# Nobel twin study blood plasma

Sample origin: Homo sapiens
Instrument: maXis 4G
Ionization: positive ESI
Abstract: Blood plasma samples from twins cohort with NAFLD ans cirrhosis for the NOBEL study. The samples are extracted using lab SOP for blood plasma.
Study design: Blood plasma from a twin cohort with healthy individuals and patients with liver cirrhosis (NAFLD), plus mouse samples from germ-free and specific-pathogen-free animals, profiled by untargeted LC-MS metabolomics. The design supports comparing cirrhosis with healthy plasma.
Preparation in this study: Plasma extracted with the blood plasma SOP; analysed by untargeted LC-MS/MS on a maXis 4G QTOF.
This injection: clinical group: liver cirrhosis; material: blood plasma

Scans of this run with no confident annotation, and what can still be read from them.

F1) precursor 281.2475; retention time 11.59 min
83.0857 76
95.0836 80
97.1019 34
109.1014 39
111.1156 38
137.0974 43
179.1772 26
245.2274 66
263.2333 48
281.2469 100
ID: The ion is C18H33O2+.

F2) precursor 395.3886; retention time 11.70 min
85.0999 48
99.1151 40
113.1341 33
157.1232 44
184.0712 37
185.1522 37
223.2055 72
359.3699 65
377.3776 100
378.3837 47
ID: Losses from the precursor: H2O to 377.3776.

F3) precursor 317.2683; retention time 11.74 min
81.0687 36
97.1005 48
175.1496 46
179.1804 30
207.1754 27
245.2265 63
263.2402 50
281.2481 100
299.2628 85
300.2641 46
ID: C18H37O4+; most likely C18H36O4 as [M+H]+. No structure assigned.

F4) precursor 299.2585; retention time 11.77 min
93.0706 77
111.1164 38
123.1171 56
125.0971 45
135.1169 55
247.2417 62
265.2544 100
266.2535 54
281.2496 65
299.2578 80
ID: The ion is C18H35O3+.

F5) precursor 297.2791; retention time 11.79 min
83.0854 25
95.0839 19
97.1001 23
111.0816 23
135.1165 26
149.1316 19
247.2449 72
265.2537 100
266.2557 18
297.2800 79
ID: The ion is C19H37O2+. A better scan would help confirm this.

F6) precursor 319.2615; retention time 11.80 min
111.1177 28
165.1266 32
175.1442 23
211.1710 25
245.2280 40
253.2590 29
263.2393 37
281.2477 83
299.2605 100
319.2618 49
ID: Tentative composition C19H36NaO2+. Another ion of the same compound would help confirm this.

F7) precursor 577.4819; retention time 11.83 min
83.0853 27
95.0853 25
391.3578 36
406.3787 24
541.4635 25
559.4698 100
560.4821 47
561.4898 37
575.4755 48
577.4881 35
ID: Tentative composition C36H65O5+.

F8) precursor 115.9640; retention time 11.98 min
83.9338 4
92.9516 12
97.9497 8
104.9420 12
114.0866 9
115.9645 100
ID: Likely inorganic or metal-containing ion. Estimated probability 0.65.
